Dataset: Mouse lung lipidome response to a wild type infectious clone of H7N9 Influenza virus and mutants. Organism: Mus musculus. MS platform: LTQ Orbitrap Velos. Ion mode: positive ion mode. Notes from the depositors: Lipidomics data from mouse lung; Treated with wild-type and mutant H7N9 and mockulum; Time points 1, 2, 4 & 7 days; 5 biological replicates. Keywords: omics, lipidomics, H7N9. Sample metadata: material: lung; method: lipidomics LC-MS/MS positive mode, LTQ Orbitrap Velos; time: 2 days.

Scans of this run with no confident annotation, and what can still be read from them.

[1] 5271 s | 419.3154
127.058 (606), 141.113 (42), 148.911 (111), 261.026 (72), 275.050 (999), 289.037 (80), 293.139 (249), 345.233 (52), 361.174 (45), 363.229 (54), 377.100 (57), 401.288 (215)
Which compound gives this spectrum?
Ion formula probably C26H43O4+. A better scan would help confirm this. Much of the strong signal is not assigned to this ion.

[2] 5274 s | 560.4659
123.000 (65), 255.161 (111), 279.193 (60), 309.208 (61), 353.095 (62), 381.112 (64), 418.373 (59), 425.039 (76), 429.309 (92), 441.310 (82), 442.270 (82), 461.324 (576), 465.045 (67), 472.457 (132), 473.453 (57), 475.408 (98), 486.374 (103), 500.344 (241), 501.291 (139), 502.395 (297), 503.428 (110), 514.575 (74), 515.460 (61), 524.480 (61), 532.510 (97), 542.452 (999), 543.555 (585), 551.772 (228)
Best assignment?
Ion formula probably C35H62NO4+. A better scan would help confirm this.

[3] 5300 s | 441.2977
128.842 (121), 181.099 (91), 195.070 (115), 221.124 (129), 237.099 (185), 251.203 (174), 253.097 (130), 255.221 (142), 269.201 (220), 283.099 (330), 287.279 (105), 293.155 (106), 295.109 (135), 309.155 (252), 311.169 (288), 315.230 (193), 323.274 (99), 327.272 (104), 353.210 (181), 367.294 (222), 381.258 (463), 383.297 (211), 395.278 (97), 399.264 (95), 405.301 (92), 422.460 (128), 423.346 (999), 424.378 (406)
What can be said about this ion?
Ion formula probably C26H42NaO4+. A better scan would help confirm this.

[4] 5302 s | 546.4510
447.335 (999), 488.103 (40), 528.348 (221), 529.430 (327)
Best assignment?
Ion formula probably C34H60NO4+. A better scan would help confirm this.
Fragment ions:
447.335: C27H45NO4+•

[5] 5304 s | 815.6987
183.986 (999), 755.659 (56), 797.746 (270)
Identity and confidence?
Ion formula probably C47H96N2O6P+.

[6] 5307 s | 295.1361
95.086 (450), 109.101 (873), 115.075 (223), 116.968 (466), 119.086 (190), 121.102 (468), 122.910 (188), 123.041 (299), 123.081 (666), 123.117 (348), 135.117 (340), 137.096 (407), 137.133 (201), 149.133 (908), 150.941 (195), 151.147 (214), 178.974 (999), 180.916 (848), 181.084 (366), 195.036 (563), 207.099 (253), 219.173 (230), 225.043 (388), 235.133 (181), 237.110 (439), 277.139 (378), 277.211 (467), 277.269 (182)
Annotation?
Reads as siloxane background ion. A better scan would help confirm this.

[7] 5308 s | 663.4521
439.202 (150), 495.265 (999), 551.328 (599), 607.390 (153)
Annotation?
Likely Tris(2,4-di-tert-butylphenyl)phosphate, CC(C)(C)c1ccc(OP(=O)(Oc2ccc(C(C)(C)C)cc2C(C)(C)C)Oc2ccc(C(C)(C)C)cc2C(C)(C)C)c(C(C)(C)C)c1 (C42H63O4P, [M+H]+). Class: Organic phosphoric acids and derivatives.
Ranked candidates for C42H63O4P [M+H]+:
0.80 Tris(2,4-di-tert-butylphenyl)phosphate, CC(C)(C)c1ccc(OP(=O)(Oc2ccc(C(C)(C)C)cc2C(C)(C)C)Oc2ccc(C(C)(C)C)cc2C(C)(C)C)c(C(C)(C)C)c1
0.04 tris(3,5-ditert-butylphenyl) phosphate, CC(C)(C)c1cc(OP(=O)(Oc2cc(C(C)(C)C)cc(C(C)(C)C)c2)Oc2cc(C(C)(C)C)cc(C(C)(C)C)c2)cc(C(C)(C)C)c1
0.16 something else
Fragment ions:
607.390: C38H56O4P+
551.328: C34H48O4P+
495.265: C30H40O4P+
439.202: C26H32O4P+

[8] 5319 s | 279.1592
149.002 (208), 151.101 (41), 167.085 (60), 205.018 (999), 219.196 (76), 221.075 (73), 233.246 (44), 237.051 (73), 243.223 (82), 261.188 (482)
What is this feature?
The ion is C16H23O4+. A better scan would help confirm this. Much of the strong signal is not assigned to this ion.

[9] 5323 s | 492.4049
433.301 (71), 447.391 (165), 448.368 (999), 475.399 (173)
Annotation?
Ion formula probably C30H54NO4+. A better scan would help confirm this. Much of the strong signal is not assigned to this ion.

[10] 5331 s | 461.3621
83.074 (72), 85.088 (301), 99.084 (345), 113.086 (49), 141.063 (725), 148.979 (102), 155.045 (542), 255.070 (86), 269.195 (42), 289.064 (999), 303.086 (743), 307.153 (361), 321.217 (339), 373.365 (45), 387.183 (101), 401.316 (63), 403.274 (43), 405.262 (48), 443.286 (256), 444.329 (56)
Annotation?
The ion is C29H49O4+. A better scan would help confirm this. Much of the strong signal is not assigned to this ion.

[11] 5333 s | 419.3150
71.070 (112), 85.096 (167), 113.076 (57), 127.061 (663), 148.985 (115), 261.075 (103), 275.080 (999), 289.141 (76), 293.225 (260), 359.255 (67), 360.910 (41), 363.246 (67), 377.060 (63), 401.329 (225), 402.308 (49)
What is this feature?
Ion formula probably C26H43O4+. A better scan would help confirm this. Much of the strong signal is not assigned to this ion.

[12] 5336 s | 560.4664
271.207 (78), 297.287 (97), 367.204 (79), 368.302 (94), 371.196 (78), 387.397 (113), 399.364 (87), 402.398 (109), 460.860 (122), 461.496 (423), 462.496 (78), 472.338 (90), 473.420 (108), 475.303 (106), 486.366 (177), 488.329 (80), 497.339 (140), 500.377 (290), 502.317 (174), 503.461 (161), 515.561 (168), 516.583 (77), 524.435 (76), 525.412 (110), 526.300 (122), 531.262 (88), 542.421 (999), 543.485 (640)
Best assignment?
Ion formula probably C35H62NO4+. A better scan would help confirm this. Much of the strong signal is not assigned to this ion.

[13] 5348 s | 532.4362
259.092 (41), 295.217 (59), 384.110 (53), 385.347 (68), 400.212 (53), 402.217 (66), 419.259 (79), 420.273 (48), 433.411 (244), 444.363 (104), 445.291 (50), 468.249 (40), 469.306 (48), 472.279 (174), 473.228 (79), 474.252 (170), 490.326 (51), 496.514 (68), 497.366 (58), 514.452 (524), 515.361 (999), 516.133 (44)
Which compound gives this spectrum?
Ion formula probably C33H58NO4+. A better scan would help confirm this. Much of the strong signal is not assigned to this ion.

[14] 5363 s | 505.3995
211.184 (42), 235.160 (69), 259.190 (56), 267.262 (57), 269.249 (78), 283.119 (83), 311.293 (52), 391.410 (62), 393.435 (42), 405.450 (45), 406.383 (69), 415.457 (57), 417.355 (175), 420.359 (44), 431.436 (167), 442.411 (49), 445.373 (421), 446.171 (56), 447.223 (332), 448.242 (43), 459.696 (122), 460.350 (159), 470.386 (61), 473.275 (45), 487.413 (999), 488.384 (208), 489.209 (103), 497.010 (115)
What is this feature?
Ion formula probably C30H53N2O4+. A better scan would help confirm this. Much of the strong signal is not assigned to this ion.

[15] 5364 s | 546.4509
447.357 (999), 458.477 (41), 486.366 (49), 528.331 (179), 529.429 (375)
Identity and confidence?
Ion formula probably C34H60NO4+. A better scan would help confirm this. Much of the strong signal is not assigned to this ion.

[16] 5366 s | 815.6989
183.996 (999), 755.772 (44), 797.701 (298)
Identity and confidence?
Ion formula probably C47H96N2O6P+.

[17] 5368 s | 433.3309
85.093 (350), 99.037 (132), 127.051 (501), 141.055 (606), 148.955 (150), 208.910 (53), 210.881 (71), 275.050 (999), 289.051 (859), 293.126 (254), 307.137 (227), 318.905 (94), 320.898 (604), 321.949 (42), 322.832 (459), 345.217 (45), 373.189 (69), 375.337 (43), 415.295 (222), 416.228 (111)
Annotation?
Ion formula probably C27H45O4+. Much of the strong signal is not assigned to this ion.

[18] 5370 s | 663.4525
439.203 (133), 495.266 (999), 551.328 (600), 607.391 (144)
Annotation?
Likely Tris(2,4-di-tert-butylphenyl)phosphate, CC(C)(C)c1ccc(OP(=O)(Oc2ccc(C(C)(C)C)cc2C(C)(C)C)Oc2ccc(C(C)(C)C)cc2C(C)(C)C)c(C(C)(C)C)c1 (C42H63O4P, [M+H]+). Class: Organic phosphoric acids and derivatives.
Ranked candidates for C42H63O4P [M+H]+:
0.80 Tris(2,4-di-tert-butylphenyl)phosphate, CC(C)(C)c1ccc(OP(=O)(Oc2ccc(C(C)(C)C)cc2C(C)(C)C)Oc2ccc(C(C)(C)C)cc2C(C)(C)C)c(C(C)(C)C)c1
0.04 tris(3,5-ditert-butylphenyl) phosphate, CC(C)(C)c1cc(OP(=O)(Oc2cc(C(C)(C)C)cc(C(C)(C)C)c2)Oc2cc(C(C)(C)C)cc(C(C)(C)C)c2)cc(C(C)(C)C)c1
0.16 something else
Fragment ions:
607.391: C38H56O4P+
551.328: C34H48O4P+
495.266: C30H40O4P+
439.203: C26H32O4P+

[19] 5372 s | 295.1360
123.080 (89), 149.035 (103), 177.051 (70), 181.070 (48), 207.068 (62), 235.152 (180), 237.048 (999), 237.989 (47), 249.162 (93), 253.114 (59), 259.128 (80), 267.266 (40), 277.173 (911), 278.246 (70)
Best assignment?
Reads as siloxane background ion. A better scan would help confirm this.
